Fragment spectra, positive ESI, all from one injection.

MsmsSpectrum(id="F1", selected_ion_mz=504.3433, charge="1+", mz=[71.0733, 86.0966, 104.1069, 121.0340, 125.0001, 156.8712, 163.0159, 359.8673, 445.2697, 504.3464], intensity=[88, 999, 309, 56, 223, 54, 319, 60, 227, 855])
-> Tentative composition C26H51NO6P+. Estimated probability 0.84. RT 6.3 min.
Peak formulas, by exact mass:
86.0966 = C5H12N+
104.1069 = C5H14NO+
125.0001 = C2H6O4P+
163.0159 = C5H8O4P+
504.3464 = precursor

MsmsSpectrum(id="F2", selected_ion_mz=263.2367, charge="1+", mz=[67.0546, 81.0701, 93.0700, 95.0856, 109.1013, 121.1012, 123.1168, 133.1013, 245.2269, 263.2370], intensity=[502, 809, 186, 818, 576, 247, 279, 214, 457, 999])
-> Ion formula C18H31O+; adduct and structure open. Likely class: Fatty Acyls. Estimated probability 1.00. RT 6.4 min.
Peak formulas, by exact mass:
67.0546 = C5H7+ loss of C13H24O
81.0701 = C6H9+ loss of C12H22O
93.0700 = C7H9+ loss of C11H22O
95.0856 = C7H11+ loss of C11H20O
109.1013 = C8H13+ loss of C10H18O
121.1012 = C9H13+ loss of C9H18O
123.1168 = C9H15+ loss of C9H16O
133.1013 = C10H13+ loss of C8H18O
245.2269 = C18H29+ loss of H2O
263.2370 = precursor

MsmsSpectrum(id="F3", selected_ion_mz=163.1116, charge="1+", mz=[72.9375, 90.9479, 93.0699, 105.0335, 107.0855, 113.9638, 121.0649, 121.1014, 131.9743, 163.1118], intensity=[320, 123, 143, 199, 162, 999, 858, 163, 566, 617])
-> Tentative composition C11H15O+. RT 6.4 min.

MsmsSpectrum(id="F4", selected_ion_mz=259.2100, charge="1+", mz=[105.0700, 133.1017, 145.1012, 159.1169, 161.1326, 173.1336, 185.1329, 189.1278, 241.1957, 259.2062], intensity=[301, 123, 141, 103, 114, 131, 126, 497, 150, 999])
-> Unknown. RT 6.4 min.

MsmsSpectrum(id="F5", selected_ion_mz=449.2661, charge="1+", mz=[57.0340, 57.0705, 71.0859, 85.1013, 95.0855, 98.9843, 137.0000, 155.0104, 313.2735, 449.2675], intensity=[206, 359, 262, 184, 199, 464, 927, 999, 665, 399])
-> Tentative composition C22H42O7P+. This ion alone may not settle the call. Estimated probability 0.63. RT 6.4 min.
Peak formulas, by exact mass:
57.0340 = C3H5O+
57.0705 = C4H9+
71.0859 = C5H11+
85.1013 = C6H13+
95.0855 = C7H11+
98.9843 = H4O4P+
137.0000 = C3H6O4P+
155.0104 = C3H8O5P+
313.2735 = C19H37O3+ loss of C3H5O4P
449.2675 = precursor

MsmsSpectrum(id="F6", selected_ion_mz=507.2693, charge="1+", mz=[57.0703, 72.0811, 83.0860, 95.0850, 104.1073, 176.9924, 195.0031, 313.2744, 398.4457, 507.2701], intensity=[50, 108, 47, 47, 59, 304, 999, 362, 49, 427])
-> Likely the lipid LPG 16:0 (C22H45O9P, [M+Na]+). Estimated probability 0.89. RT 6.4 min.
Peak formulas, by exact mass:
57.0703 = C4H9+
83.0860 = C6H11+
95.0850 = C7H11+
176.9924 = C3H7NaO5P+
195.0031 = C3H9NaO6P+
313.2744 = C19H37O3+ loss of C3H8NaO6P
507.2701 = precursor

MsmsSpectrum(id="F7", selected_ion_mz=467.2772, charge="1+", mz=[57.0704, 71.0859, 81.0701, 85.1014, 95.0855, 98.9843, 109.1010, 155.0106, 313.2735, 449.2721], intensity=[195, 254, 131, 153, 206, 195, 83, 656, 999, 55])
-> Tentative composition C22H44O8P+. Estimated probability 0.68. RT 6.4 min.
Peak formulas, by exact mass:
57.0704 = C4H9+
71.0859 = C5H11+
81.0701 = C6H9+
85.1014 = C6H13+
95.0855 = C7H11+
98.9843 = H4O4P+
109.1010 = C8H13+
155.0106 = C3H8O5P+
313.2735 = C19H37O3+ loss of C3H7O5P

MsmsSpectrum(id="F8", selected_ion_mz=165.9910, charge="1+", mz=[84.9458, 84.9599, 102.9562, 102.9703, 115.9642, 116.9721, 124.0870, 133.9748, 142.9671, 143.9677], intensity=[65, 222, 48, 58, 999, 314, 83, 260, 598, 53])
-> Reads as inorganic or metal-containing ion. Estimated probability 0.80. RT 6.5 min.

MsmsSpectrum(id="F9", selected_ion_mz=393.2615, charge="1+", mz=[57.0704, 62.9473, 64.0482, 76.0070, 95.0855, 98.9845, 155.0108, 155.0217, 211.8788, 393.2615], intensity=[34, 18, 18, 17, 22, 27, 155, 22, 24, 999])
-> Fragments with one fitting formula: 95.0855 C7H11+, 57.0704 C4H9+. RT 6.5 min.

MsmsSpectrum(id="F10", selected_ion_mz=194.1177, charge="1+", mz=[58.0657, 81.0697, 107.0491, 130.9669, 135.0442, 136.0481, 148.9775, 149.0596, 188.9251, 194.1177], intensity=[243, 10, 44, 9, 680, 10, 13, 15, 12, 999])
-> Tentatively (4-carboxyphenyl)methyl-trimethylazanium, C[N+](C)(C)Cc1ccc(C(=O)O)cc1 (C11H16NO2, [M]+). Estimated probability 0.57. RT 6.6 min.
Chance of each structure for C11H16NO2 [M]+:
(4-carboxyphenyl)methyl-trimethylazanium, C[N+](C)(C)Cc1ccc(C(=O)O)cc1, p=0.57
(3-carboxyphenyl)methyl-trimethylazanium, C[N+](C)(C)Cc1cccc(C(=O)O)c1, p=0.06
other, p=0.37
Peak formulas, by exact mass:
58.0657 = C3H8N+ loss of C8H8O2
107.0491 = C7H7O+ loss of C4H9NO
135.0442 = C8H7O2+ loss of C3H9N
194.1177 = precursor

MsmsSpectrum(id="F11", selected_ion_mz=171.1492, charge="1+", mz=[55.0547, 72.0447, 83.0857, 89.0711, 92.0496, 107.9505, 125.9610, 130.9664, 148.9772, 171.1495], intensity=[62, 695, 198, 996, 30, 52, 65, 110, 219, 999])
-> Tentatively 3-Cyclohexyl-1,1-dimethylurea, CN(C)C(=O)NC1CCCCC1 (C9H18N2O, [M+H]+). Estimated probability 0.58. RT 6.6 min.
Chance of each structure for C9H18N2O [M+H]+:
3-Cyclohexyl-1,1-dimethylurea, CN(C)C(=O)NC1CCCCC1, p=0.58
other, p=0.42
Peak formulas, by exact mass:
55.0547 = C4H7+ loss of C5H12N2O
72.0447 = C3H6NO+ loss of C6H13N
83.0857 = C6H11+ loss of C3H8N2O
89.0711 = C3H9N2O+ loss of C6H10
171.1495 = precursor

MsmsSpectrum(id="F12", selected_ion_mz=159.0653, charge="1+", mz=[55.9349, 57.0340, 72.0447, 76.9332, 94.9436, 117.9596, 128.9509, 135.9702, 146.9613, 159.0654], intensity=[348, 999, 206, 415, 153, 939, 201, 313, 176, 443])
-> Likely formula C7H10O4 ([M+H]+, ion C7H11O4+). RT 6.6 min.

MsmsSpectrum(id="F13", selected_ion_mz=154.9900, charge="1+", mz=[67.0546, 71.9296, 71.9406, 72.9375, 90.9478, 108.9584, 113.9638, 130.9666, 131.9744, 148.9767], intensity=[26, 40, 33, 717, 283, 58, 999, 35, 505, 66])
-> Reads as inorganic or metal-containing ion. Estimated probability 0.80. RT 6.7 min.

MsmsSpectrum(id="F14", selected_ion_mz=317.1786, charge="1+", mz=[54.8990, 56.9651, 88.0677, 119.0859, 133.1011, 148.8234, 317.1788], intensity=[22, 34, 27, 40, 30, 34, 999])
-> Tentative composition C17H25N4S+. This scan alone may not settle the call. RT 6.8 min.

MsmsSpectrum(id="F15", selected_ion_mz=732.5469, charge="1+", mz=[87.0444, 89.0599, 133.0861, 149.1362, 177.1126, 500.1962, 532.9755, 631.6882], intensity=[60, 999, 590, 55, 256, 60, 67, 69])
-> Tentatively CCCCCCCCCCCCOCCOCCOCCOCCOCCOCCOCCOCCOCCOCCOCCOCCO or a related isomer (C36H74O13, [M+NH4]+). Estimated probability 0.58. RT 6.8 min.
Chance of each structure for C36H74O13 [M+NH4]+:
CCCCCCCCCCCCOCCOCCOCCOCCOCCOCCOCCOCCOCCOCCOCCOCCO, p=0.58
CCCCCCCCCCCCC(O)COCCOCCOCCOCCOCCOCCOCCOCCOCCOCCOCCO, p=0.03
other, p=0.39
Peak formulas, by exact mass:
87.0444 = C4H7O2+
89.0599 = C4H9O2+
133.0861 = C6H13O3+
177.1126 = C8H17O4+

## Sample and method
Sample origin: Mus musculus
MS platform: Q Exactive
This injection: method: reverse phase C18, positive ESI, Q Exactive; extract: methanol-water (1:1); material: stomach
Title: ABX 3D Mouse Plates 1-16
Repository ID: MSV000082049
